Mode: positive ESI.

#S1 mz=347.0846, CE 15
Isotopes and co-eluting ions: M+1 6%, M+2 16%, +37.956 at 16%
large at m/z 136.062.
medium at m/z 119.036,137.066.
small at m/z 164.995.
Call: Tentatively NCC1OC(n2cnc3c(N)ncnc32)C(O)C1OP(=O)(O)O or a related isomer (C10H15N6O6P, [M+H]+). (p = 0.51). Retention time: 10.6 min.
Possible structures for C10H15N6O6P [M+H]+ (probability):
- NCC1OC(n2cnc3c(N)ncnc32)C(O)C1OP(=O)(O)O 26%
- Nc1ncnc2c1ncn2C1OC(CO)C(OP(N)(=O)O)C1O (in silico) 3%
- something else 71%
Assigned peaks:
- m/z 119.036 C5H3N4+
- m/z 136.062 C5H6N5+

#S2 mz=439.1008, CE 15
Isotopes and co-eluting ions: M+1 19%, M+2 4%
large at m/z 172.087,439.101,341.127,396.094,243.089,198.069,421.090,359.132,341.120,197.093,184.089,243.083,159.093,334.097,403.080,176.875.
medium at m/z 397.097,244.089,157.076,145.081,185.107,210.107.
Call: The ion is C17H20N4O8P+. Retention time: 10.3 min.

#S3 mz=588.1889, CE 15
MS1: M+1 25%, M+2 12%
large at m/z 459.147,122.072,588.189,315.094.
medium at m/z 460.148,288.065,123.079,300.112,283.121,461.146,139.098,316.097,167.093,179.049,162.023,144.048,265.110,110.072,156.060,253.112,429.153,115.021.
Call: C22H34N7O8S2+; most likely C22H33N7O8S2 as [M+H]+. No structure assigned. (p = 0.87). Retention time: 10.5 min.
Possible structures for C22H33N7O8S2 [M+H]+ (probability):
- CC(=C(CCO)SSCC(NC(=O)CCC(N)C(=O)O)C(=O)NCC(=O)O)N(C=O)Cc1cnc(C)nc1N (in silico) 15%
- something else 85%
Assigned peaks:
- m/z 110.072 C5H8N3+
- m/z 115.021 C5H7OS+
- m/z 122.072 C6H8N3+
- m/z 123.079 C6H9N3+•
- m/z 139.098 C6H11N4+
- m/z 144.048 C6H10NOS+
- m/z 156.060 C6H10N3S+
- m/z 162.023 C5H8NO3S+
- m/z 167.093 C7H11N4O+
- m/z 283.121 C11H23O6S+
- m/z 459.147 C20H23N6O5S+
- m/z 461.146 C16H25N6O8S+
- m/z 588.189 C22H34N7O8S2+ precursor

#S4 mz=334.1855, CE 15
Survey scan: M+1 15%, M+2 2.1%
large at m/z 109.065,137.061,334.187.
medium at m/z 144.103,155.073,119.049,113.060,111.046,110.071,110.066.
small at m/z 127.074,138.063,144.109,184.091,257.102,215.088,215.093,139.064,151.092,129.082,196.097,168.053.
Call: A weak lead: CAR 8:1;O3, C15H27NO7, [M+H]+. (p = 0.65). Retention time: 10.5 min.
Assigned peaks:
- m/z 109.065 C7H9O+
- m/z 113.060 C6H9O2+
- m/z 119.049 C8H7O+
- m/z 137.061 C8H9O2+
- m/z 144.103 C7H14NO2+
- m/z 334.187 C15H28NO7+ precursor

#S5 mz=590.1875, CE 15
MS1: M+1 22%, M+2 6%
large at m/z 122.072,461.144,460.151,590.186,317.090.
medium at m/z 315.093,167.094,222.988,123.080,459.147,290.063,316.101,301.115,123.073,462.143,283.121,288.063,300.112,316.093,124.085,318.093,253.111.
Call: Small ions: 122.072 C6H8N3+. Formula candidates: C29H28N5O9+ (score 0.10, explains 93%). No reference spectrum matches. Retention time: 10.5 min.

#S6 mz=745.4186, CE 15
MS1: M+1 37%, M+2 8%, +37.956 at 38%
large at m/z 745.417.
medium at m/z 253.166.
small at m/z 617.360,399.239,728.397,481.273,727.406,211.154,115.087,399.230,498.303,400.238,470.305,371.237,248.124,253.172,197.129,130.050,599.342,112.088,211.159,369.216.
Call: Losses from the precursor: NH3 to 728.397. Small ions: 130.050 C5H8NO3+, 115.087 C5H11N2O+. No confident formula. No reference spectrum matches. Retention time: 10.3 min.

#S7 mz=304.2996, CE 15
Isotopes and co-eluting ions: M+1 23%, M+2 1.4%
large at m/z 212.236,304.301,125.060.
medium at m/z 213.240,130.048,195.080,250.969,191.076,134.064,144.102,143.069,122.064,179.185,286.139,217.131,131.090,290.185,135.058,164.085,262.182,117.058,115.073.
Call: Best ion formula, uncertain: C21H38N+. Retention time: 10.2 min.

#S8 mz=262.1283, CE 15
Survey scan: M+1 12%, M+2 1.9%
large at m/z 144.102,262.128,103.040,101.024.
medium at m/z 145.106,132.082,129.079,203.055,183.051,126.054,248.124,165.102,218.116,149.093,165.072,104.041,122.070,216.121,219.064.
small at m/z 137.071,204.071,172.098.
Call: Best ion formula, uncertain: C11H20NO6+. (p = 0.80). Retention time: 10.8 min.
Assigned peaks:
- m/z 101.024 C4H5O3+
- m/z 103.040 C4H7O3+
- m/z 126.054 C6H8NO2+
- m/z 132.082 C9H10N+
- m/z 144.102 C7H14NO2+
- m/z 172.098 C8H14NO3+ (loss of C3H6O3)
- m/z 203.055 C8H11O6+ (loss of C3H9N)
- m/z 262.128 C11H20NO6+ precursor

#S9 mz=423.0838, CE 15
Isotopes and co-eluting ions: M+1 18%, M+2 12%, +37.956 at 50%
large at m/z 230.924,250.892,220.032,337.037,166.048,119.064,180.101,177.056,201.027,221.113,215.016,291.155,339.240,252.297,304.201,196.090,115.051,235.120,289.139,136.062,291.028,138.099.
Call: The ion is C14H20KN6O5S+. Likely class: 5'-deoxyribonucleosides. Another ion of the same compound would help confirm this. (p = 0.98). Retention time: 10.4 min.
Assigned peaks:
- m/z 115.051 C4H7N2O2+
- m/z 119.064 C4H11N2S+
- m/z 136.062 C5H6N5+
- m/z 166.048 C6H6N4O2+•
- m/z 180.101 C8H12N4O+•
- m/z 196.090 C9H14N3S+
- m/z 201.027 C5H10KN2O4+
- m/z 221.113 C8H17N2O5+
- m/z 289.139 C10H19N5O5+•
- m/z 337.037 C11H14KN4O4S+ (loss of C3H6N2O)

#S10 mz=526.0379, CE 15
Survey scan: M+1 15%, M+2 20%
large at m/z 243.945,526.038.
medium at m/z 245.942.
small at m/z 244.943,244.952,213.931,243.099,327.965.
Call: Likely inorganic or metal-containing ion. (p = 0.80). Retention time: 10.8 min.

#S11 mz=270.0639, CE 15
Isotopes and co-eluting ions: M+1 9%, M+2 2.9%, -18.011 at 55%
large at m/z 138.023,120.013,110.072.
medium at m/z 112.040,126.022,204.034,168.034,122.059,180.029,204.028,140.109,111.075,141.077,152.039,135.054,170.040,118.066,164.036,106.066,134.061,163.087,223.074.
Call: The ion is C8H16NO7S+. This scan alone may not settle the call. (p = 0.95). Retention time: 10.8 min.
Possible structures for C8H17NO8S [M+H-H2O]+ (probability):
- O=C(CNCCS(=O)(=O)O)C(O)C(O)C(O)CO 34%
- something else 66%
Assigned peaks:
- m/z 106.066 C7H8N+
- m/z 112.040 C5H6NO2+
- m/z 118.066 C8H8N+
- m/z 126.022 C2H8NO3S+
- m/z 134.061 C8H8NO+
- m/z 138.023 C3H8NO3S+
- m/z 152.039 C4H10NO3S+
- m/z 168.034 C4H10NO4S+
- m/z 180.029 C8H6NO4+ (loss of H10O3S)
- m/z 204.034 C7H10NO4S+ (loss of CH6O3)

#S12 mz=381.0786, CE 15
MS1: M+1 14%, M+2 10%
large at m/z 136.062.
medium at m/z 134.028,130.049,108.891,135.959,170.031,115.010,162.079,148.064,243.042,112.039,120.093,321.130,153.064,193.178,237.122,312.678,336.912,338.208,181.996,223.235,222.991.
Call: No confident formula. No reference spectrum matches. Retention time: 10.7 min.

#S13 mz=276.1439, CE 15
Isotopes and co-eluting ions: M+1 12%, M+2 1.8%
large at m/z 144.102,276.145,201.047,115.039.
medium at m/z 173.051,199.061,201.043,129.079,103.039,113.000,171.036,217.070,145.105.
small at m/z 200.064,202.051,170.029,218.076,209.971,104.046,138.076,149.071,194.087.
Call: A weak lead: CAR 5:1;O2, C12H21NO6, [M+H]+. (p = 0.55). Retention time: 10.8 min.
Assigned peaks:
- m/z 103.039 C4H7O3+
- m/z 115.039 C5H7O3+
- m/z 144.102 C7H14NO2+
- m/z 199.061 C9H11O5+ (loss of C3H11NO)
- m/z 276.145 C12H22NO6+ precursor

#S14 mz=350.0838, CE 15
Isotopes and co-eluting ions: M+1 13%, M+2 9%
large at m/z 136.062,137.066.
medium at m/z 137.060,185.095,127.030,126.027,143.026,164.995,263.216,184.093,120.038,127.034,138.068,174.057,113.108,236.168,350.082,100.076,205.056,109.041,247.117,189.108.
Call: Small ions: 113.108 C6H13N2+, 100.076 C5H10NO+. No confident formula. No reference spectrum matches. Retention time: 10.6 min.

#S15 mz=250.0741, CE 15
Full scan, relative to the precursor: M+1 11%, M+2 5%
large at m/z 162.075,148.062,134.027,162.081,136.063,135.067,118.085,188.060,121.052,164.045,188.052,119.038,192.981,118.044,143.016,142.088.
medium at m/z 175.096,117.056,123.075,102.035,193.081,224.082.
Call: Small ions: 102.035 C7H4N+. No confident formula. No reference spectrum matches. Retention time: 10.4 min.

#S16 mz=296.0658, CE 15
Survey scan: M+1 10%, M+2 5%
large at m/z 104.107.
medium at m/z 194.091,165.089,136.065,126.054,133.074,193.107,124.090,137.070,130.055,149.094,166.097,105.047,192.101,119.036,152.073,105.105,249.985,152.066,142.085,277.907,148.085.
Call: Best ion formula, uncertain: C8H20KNO6P+. Another ion of the same compound would help confirm this. (p = 0.69). Retention time: 10.1 min.
Assigned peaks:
- m/z 104.107 C5H14NO+
- m/z 126.054 C6H8NO2+

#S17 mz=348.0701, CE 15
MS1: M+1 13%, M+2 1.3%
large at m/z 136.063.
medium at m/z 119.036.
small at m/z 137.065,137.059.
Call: Likely adenosine 5'-monophosphate, Nc1ncnc2c1ncn2C1OC(COP(=O)(O)O)C(O)C1O or a close isomer (C10H14N5O7P, [M+H]+). (p = 0.84). Retention time: 10.3 min.
Possible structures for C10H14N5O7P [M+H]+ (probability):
- adenosine 5'-monophosphate, Nc1ncnc2c1ncn2C1OC(COP(=O)(O)O)C(O)C1O 30%
- 3'-AMP, Nc1ncnc2c1ncn2C1OC(CO)C(OP(=O)(O)O)C1O 5%
- 2'-Adenylic acid, Nc1ncnc2c1ncn2C1OC(CO)C(O)C1OP(=O)(O)O 4%
- something else 61%
Assigned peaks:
- m/z 119.036 C5H3N4+
- m/z 136.063 C5H6N5+

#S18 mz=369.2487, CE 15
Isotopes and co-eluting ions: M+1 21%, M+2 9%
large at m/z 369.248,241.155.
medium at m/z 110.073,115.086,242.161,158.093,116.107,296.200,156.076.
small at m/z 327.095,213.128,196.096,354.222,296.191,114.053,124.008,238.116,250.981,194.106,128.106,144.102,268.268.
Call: Small ions: 158.093 C6H12N3O2+, 115.086 C5H11N2O+. Formula candidates: C18H33N4O4+ (score 0.40, explains 67%). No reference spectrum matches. Retention time: 10.7 min.

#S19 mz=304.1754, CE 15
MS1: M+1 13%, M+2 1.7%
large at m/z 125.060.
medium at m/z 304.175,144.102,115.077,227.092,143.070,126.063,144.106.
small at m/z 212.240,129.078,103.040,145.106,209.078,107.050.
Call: Probably CAR 7:1;O2, C14H25NO6, as [M+H]+. (p = 0.77). Retention time: 10.3 min.
Assigned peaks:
- m/z 125.060 C7H9O2+
- m/z 143.070 C7H11O3+
- m/z 144.102 C7H14NO2+
- m/z 227.092 C11H15O5+ (loss of C3H11NO)
- m/z 304.175 C14H26NO6+ precursor

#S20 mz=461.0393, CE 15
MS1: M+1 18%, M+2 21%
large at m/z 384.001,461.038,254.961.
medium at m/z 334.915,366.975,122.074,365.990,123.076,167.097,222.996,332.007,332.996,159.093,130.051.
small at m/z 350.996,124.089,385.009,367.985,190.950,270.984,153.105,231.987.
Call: Small ions: 130.051 C5H8NO3+. No confident formula. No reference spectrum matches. Retention time: 10.4 min.

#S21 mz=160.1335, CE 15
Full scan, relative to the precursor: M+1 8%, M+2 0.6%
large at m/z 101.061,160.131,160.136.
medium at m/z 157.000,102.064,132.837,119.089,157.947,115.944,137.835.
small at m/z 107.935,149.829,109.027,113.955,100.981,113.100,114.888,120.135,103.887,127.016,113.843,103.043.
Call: The ion is C8H18NO2+. This scan alone may not settle the call. Retention time: 10.8 min.

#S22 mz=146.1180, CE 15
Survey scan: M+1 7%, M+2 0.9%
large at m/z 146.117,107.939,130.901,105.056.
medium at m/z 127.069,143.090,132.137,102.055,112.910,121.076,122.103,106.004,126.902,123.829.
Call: Best ion formula, uncertain: C7H16NO2+. This scan alone may not settle the call. Much of the strong signal is not assigned to this ion. Retention time: 10.6 min.

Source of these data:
Instrument: Waters SYNAPT G2-S
